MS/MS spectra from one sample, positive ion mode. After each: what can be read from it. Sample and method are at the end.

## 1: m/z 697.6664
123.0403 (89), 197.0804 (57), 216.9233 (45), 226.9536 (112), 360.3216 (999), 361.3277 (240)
Best ion formula, uncertain: C44H86N2NaO2+. This scan alone may not settle the call. Retention time: 9.9 min.
Assigned peaks: 123.0403: C5H8NaO2+

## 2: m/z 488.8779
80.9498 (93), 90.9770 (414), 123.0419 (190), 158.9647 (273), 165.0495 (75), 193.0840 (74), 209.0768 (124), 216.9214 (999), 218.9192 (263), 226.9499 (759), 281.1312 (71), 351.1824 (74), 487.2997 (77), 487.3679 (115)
Likely inorganic or metal-containing ion. Retention time: 11.3 min.

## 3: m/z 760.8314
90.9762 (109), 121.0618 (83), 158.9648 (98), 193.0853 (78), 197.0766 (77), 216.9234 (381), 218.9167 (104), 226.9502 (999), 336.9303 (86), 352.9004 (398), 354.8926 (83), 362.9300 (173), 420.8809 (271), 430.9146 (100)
Probably not a sample metabolite as such: salt cluster ion, C10H10O20ClNa12+. Retention time: 11.4 min.

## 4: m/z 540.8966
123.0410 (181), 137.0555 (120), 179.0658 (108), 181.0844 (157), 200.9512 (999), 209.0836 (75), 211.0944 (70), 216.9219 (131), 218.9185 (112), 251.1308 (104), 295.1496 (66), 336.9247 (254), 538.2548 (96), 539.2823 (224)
Likely inorganic or metal-containing ion. This scan alone may not settle the call. Retention time: 11.9 min.

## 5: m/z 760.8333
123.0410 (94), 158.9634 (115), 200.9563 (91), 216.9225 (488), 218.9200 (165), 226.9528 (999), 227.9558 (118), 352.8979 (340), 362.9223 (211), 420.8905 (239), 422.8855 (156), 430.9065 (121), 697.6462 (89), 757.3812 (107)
Probably not a sample metabolite as such: salt cluster ion, C10H10O20ClNa12+. Retention time: 12.5 min.

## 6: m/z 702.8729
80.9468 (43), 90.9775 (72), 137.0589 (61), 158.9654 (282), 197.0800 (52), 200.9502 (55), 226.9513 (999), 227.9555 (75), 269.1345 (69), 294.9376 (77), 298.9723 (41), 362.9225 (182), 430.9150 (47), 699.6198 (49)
Probably not a sample metabolite as such: salt cluster ion, C10O10F15Na6+. Retention time: 12.8 min.

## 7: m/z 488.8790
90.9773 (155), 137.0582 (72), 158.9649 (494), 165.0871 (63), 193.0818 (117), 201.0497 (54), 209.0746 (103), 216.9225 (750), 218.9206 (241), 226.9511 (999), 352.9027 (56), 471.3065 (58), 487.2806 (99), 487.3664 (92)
Likely inorganic or metal-containing ion. Retention time: 12.8 min.

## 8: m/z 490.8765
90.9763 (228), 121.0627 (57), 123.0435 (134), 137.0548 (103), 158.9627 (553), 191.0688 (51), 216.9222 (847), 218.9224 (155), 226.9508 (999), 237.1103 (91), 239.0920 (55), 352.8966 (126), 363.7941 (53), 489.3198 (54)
Likely inorganic or metal-containing ion. Retention time: 12.8 min.

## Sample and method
Species: Homo sapiens
Acquired on: maXis
Study design: Stool and serum metabolomes of patients with inflammatory bowel disease (Crohn's disease, ulcerative colitis) and healthy controls were profiled by untargeted LC-MS/MS. The design compares disease groups and sample types to find molecular signatures of Crohn's disease location and severity.
Material: feces
Clinical group: ulcerative colitis
Dataset: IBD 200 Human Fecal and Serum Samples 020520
